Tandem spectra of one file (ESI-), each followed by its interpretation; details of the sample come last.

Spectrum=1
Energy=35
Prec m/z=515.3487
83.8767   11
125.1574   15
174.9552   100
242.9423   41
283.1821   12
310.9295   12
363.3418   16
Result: Tentative composition C29H52ClO5-. Another ion of the same compound would help confirm this. Much of the strong signal is not assigned to this ion. The spectrum may be mixed. Elutes at 205 s.

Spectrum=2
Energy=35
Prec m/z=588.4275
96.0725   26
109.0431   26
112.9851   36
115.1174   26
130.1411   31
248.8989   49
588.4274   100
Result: Composition C32H62NO6S-; not identified further. A better scan would help confirm this. Much of the strong signal is not assigned to this ion. The spectrum may be mixed. Elutes at 205 s.

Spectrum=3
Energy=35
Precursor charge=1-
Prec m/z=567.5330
78.9586   6
78.9672   5
110.0791   7
114.8957   6
122.1070   6
169.1484   6
269.8407   6
283.2629   100 C18H35O2-
311.2211   6
374.7729   6
Result: Tentative composition C36H71O4-. (p = 0.54). Elutes at 206 s.

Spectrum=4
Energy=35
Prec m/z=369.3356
164.9262   5
186.9378   4
222.2325   2
225.0773   3
254.9253   3
281.8787   2
297.0997   4
323.3302   45 C22H43O- (CH2O2 lost)
325.0941   7
369.3355   100 precursor
Result: Tentative composition C23H45O3-. Class: Fatty Acyls. (p = 0.72) The spectrum may be mixed. Elutes at 206 s.

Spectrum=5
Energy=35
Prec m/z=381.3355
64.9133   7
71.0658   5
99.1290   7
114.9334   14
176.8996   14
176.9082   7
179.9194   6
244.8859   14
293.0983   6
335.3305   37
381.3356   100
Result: Tentative composition C24H45O3-. A better scan would help confirm this. Elutes at 206 s.

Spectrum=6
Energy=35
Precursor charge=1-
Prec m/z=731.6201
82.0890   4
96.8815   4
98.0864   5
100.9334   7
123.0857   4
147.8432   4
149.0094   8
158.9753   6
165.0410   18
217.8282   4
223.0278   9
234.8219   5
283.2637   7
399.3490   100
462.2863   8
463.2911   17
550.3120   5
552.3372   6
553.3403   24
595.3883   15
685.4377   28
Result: Tentative formulas, best first: C46H83O6-, score 0.10. The spectrum may be mixed. Elutes at 206 s.

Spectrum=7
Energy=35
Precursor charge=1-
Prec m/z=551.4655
124.0437   14
227.9448   13
249.7461   17
269.2108   92 C16H29O3-
281.2485   21 C18H33O2-
289.3367   13
313.1446   16
393.8287   16
445.9754   14
551.4657   100 precursor
Result: Composition C34H63O5-; not identified further. Class: Fatty Acyls. A better scan would help confirm this. (p = 0.94). Elutes at 207 s.

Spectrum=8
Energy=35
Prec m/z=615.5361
213.7665   7
283.2629   100 C18H35O2-
317.7428   7
401.9887   7
Result: Tentative composition C40H71O4-. (p = 0.73). Elutes at 207 s.

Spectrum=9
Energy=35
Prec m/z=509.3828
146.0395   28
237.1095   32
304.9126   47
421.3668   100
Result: Composition C30H53O6-; not identified further. A better scan would help confirm this. Much of the strong signal is not assigned to this ion. The spectrum may be mixed. Elutes at 207 s.

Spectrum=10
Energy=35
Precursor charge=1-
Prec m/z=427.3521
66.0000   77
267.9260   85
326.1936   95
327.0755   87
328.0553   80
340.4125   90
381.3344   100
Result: Tentative composition C24H47N2O4-. A better scan would help confirm this. Much of the strong signal is not assigned to this ion. Elutes at 208 s.

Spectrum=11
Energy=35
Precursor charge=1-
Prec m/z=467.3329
113.8761   7
159.8065   6
171.0283   7
251.1643   7
302.9341   7
317.2446   7 C19H34NaO2- (C6H14O4 lost)
322.8424   7
399.3463   100 C24H47O4- (CHNaO2 lost)
467.3337   14 precursor
Result: Tentative composition C25H48NaO6-. Another ion of the same compound would help confirm this. (p = 0.56). Elutes at 208 s.

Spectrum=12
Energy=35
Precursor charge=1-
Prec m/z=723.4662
82.9331   1
87.0447   2 C4H7O2-
101.0604   2 C5H9O2-
126.8749   1
372.0959   1
639.6568   1
679.4722   1 C39H67O9- (CO2 lost)
723.4653   100 precursor
Result: [M-H]- of C40H68O11; a weak lead is Nigericin, COC1CC(CC2CCC(C)C(C(C)C(=O)O)O2)OC2(OC(C)(C3CCC(C)(C4OC(C5OC(O)(CO)C(C)CC5C)CC4C)O3)CC2C)C1C or something close to it. (p = 0.68). Elutes at 208 s.
Ranked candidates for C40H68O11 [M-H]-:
Nigericin, COC1CC(CC2CCC(C)C(C(C)C(=O)O)O2)OC2(OC(C)(C3CCC(C)(C4OC(C5OC(O)(CO)C(C)CC5C)CC4C)O3)CC2C)C1C 0.49
Abierixin, COC1CC(CC(O)CCC(C)C=C(C)C(=O)O)OC2(OC(C)(C3CCC(C)(C4OC(C5OC(O)(CO)C(C)CC5C)CC4C)O3)CC2C)C1C 0.08
CC1CC(C)C(O)(CO)OC1C1CC(C)C(C2(C)CCC(C3(C)CC(C)C4(OC(CC5CCC(C)C(C(C)C(=O)O)O5)CC(CO)C4C)O3)O2)O1 0.06
other 0.37

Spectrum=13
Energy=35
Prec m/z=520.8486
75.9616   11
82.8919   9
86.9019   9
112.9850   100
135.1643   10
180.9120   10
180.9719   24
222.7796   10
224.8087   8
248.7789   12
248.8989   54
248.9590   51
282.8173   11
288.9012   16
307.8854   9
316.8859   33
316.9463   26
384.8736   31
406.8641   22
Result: Reads as inorganic or metal-containing ion. (p = 0.80) The spectrum may be mixed. Elutes at 209 s.

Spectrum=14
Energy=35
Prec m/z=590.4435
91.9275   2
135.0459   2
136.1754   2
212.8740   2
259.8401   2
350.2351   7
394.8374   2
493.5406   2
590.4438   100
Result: Composition C32H64NO6S-; not identified further. A better scan would help confirm this. Elutes at 209 s.

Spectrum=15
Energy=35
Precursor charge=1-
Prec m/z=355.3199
69.0152   4
69.0356   4 C4H5O-
144.0128   4
202.7716   4
247.0541   3
285.8065   4
309.2784   24 C20H37O2- (C2H6O lost)
309.3147   52 C21H41O- (CH2O2 lost)
355.3202   100 precursor
Result: Tentative composition C22H43O3-. (p = 0.74). Elutes at 209 s.

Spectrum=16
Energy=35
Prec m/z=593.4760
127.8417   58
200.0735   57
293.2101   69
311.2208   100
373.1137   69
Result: Composition C36H65O6-; not identified further. A better scan would help confirm this. Elutes at 210 s.

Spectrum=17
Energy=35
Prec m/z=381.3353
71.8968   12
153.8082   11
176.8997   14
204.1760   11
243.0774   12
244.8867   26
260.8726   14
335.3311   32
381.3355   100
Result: Tentative composition C24H45O3-. A better scan would help confirm this. Elutes at 210 s.

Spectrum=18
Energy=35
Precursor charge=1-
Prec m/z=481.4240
139.1209   5
177.7898   5
191.2455   6
218.2458   5
256.7429   6
419.4239   30 C29H55O- (CH2O3 lost)
463.4137   19 C30H55O3- (H2O lost)
467.6726   5
481.4246   100 precursor
Result: Tentative composition C30H57O4-. (p = 0.67). Elutes at 210 s.
Ranked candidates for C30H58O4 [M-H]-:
Equisetolic acid, O=C(O)CCCCCCCCCCCCCCCCCCCCCCCCCCCCC(=O)O 0.23
2-ethyl-2,3-dihexylhexadecanedioic acid, CCCCCCC(CCCCCCCCCCCCC(=O)O)C(CC)(CCCCCC)C(=O)O 0.10
13,14-Dimethyloctacosanedioic acid, CC(CCCCCCCCCCCCCC(=O)O)C(C)CCCCCCCCCCCC(=O)O 0.09
other 0.58

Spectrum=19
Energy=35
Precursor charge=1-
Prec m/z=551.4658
269.2108   67 C16H29O3-
343.6825   25
431.3897   28 C29H51O2- (C5H12O3 lost)
509.3520   29
551.4654   100 precursor
Result: Tentative composition C34H63O5-. (p = 0.56). Elutes at 210 s.

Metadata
Source: Homo sapiens
Instrument: Obitrap ID-X Tribrid
Time: 790 days post-mortem
Method: HILIC, negative ESI, metabolomics
Decomposition stage: Skeletonised
Material: tibial bone
Clinical group: deceased body donor
Title: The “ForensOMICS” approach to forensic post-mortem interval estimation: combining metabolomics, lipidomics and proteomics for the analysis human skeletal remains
